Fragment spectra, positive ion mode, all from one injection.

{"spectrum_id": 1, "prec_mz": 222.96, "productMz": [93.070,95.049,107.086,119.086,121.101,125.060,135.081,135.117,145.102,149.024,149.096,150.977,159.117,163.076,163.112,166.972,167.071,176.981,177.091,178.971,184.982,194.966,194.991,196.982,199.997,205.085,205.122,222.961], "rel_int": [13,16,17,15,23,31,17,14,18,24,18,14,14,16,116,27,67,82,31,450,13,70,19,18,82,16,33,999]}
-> Reads as inorganic or metal-containing ion. A better scan would help confirm this. Observed at 276 s.

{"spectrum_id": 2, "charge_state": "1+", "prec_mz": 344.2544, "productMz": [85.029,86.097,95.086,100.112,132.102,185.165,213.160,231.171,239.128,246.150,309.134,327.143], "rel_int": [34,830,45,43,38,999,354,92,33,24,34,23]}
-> By mass alone: 86.097 C5H12N+. Observed at 277 s.

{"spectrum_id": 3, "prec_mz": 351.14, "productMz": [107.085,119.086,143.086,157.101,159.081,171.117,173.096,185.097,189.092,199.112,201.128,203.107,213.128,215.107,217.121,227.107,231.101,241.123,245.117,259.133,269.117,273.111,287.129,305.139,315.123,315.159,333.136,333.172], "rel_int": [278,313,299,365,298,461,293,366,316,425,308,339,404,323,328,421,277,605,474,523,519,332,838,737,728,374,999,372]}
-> Likely calcium adduct ion: CaC18H28O2Cl+. Observed at 278 s.

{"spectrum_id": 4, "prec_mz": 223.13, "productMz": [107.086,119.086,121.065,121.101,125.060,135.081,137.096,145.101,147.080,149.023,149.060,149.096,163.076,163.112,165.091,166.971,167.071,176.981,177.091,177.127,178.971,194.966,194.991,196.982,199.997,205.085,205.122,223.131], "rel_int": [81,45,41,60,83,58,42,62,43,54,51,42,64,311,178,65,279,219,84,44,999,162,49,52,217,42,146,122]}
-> Unassigned. Observed at 280 s.

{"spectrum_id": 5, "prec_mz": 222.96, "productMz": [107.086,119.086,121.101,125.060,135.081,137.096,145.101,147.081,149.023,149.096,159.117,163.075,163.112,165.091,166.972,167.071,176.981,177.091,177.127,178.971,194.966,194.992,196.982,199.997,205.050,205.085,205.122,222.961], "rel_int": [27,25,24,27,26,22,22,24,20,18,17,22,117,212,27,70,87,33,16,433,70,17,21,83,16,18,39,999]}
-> Reads as inorganic or metal-containing ion. A better scan would help confirm this. Observed at 282 s.

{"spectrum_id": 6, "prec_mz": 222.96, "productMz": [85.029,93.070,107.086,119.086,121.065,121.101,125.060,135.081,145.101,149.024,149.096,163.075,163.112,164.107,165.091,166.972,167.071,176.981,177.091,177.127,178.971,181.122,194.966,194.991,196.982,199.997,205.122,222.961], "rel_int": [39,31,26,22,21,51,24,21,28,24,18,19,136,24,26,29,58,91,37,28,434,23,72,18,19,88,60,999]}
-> Reads as inorganic or metal-containing ion. A better scan would help confirm this. Observed at 288 s.

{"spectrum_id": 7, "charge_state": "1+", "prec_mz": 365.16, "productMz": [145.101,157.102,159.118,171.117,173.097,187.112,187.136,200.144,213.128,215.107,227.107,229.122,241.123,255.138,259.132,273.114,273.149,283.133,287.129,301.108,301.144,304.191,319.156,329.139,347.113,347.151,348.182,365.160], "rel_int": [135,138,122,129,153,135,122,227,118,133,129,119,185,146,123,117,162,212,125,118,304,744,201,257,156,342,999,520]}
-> By mass alone: 171.117 C13H15+, 159.118 C12H15+, 157.102 C12H13+, 145.101 C11H13+. Observed at 288 s.

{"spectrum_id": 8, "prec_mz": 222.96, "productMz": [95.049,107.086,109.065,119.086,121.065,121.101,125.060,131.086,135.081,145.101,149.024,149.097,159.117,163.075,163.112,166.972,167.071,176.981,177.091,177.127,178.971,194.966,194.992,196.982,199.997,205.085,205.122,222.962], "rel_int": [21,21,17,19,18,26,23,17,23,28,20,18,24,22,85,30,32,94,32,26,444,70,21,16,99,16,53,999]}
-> Reads as inorganic or metal-containing ion. A better scan would help confirm this. Observed at 294 s.

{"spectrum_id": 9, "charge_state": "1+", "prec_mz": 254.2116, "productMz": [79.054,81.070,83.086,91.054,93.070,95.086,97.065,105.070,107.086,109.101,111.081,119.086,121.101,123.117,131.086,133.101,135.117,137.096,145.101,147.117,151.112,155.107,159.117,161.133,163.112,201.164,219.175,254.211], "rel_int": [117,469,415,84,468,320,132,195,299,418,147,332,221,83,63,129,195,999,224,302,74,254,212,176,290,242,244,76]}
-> By mass alone: 155.107 C9H15O2+, 137.096 C9H13O+, 135.117 C10H15+, 123.117 C9H15+, 121.101 C9H13+, 111.081 C7H11O+, 109.101 C8H13+, 107.086 C8H11+, 97.065 C6H9O+, 95.086 C7H11+, 93.070 C7H9+, 83.086 C6H11+, 81.070 C6H9+, 79.054 C6H7+. Observed at 295 s.

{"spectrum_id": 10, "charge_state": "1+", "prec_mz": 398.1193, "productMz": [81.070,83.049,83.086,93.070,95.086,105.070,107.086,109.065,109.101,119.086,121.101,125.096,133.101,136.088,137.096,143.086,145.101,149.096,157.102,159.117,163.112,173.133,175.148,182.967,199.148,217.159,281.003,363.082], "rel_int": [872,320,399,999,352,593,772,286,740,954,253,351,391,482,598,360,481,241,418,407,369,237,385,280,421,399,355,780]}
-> By mass alone: 173.133 C13H17+, 163.112 C11H15O+, 159.117 C12H15+, 157.102 C12H13+, 149.096 C10H13O+, 145.101 C11H13+, 143.086 C11H11+, 137.096 C9H13O+, 133.101 C10H13+, 125.096 C8H13O+, 121.101 C9H13+, 119.086 C9H11+, 109.101 C8H13+, 109.065 C7H9O+, 107.086 C8H11+, 105.070 C8H9+, 95.086 C7H11+, 93.070 C7H9+, 83.086 C6H11+, 83.049 C5H7O+, 81.070 C6H9+. Observed at 297 s.

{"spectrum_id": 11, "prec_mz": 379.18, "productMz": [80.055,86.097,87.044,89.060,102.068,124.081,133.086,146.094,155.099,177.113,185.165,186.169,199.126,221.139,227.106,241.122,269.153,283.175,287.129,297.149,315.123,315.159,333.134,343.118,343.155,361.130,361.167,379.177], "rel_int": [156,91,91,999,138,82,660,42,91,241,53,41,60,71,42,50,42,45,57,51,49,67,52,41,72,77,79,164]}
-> By mass alone: 133.086 C6H13O3+, 89.060 C4H9O2+, 87.044 C4H7O2+, 86.097 C5H12N+. Observed at 298 s.

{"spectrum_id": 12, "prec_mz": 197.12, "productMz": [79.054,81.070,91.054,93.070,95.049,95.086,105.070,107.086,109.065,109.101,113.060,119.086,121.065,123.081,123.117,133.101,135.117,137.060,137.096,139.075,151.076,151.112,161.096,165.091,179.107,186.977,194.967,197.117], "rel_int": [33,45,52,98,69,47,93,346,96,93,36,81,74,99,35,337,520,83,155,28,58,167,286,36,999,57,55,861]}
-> No annotation. Observed at 299 s.

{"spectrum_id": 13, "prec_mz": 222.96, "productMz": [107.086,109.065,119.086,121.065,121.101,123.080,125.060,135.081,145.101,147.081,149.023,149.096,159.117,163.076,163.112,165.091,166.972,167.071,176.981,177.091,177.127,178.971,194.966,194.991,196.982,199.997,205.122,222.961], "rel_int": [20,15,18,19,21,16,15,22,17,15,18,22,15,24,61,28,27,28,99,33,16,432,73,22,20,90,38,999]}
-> Reads as inorganic or metal-containing ion. A better scan would help confirm this. Observed at 301 s.

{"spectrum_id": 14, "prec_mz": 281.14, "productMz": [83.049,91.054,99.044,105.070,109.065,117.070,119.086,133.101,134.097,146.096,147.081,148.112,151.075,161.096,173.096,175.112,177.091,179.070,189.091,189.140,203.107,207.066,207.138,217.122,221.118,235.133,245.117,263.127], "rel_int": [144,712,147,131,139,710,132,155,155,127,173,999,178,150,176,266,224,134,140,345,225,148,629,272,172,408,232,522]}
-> By mass alone: 148.112 C10H14N+, 146.096 C10H12N+, 134.097 C9H12N+, 133.101 C10H13+, 119.086 C9H11+, 117.070 C9H9+, 109.065 C7H9O+, 105.070 C8H9+, 99.044 C5H7O2+, 91.054 C7H7+, 83.049 C5H7O+. Observed at 301 s.

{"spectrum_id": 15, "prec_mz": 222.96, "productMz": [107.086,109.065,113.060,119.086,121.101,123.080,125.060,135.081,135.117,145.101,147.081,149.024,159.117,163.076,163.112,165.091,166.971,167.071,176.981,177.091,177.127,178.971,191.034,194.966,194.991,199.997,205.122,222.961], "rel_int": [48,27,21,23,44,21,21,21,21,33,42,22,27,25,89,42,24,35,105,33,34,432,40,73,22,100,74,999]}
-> Reads as inorganic or metal-containing ion. A better scan would help confirm this. Observed at 306 s.

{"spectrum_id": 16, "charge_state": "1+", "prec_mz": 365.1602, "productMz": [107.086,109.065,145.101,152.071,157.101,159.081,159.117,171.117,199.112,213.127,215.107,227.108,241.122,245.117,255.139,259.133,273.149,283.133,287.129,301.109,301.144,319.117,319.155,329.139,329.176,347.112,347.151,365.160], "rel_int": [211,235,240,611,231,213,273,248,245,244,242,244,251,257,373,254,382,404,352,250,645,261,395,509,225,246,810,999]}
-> By mass alone: 171.117 C13H15+, 159.117 C12H15+, 157.101 C12H13+, 152.071 C8H10NO2+, 145.101 C11H13+, 109.065 C7H9O+, 107.086 C8H11+. Observed at 310 s.

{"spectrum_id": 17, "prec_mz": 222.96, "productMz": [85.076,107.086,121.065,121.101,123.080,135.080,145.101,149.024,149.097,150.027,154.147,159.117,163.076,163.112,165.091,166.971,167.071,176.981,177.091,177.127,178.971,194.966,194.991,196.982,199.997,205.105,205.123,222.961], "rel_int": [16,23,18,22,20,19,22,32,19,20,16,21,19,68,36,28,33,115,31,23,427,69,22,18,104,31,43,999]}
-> Reads as inorganic or metal-containing ion. A better scan would help confirm this. Observed at 313 s.

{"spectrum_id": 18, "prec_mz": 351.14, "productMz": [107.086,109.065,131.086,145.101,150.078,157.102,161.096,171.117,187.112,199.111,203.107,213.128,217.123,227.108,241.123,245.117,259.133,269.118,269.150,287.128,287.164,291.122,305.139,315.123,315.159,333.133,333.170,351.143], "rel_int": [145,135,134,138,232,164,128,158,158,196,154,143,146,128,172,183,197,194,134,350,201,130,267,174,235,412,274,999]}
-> Likely calcium adduct ion: CaC18H28O2Cl+. Observed at 315 s.

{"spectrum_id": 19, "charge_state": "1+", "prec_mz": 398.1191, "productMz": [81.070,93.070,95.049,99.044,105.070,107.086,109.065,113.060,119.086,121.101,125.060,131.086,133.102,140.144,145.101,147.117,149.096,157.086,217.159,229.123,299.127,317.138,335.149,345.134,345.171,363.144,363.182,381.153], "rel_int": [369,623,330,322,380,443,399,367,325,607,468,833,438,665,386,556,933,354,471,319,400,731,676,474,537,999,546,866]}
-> By mass alone: 157.086 C8H13O3+, 149.096 C10H13O+, 147.117 C11H15+, 145.101 C11H13+, 140.144 C9H18N+, 133.102 C10H13+, 131.086 C10H11+, 125.060 C7H9O2+, 121.101 C9H13+, 119.086 C9H11+, 107.086 C8H11+, 105.070 C8H9+, 95.049 C6H7O+, 93.070 C7H9+, 81.070 C6H9+. Observed at 316 s.

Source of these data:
Organism listed for the study: Pseudonitzschia
MS platform: Q-Exactive
Extract: unfiltered
Setting: coastal seawater site
Material: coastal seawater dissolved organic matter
Dataset: Pseudonitzschia Metabolomes
Accession: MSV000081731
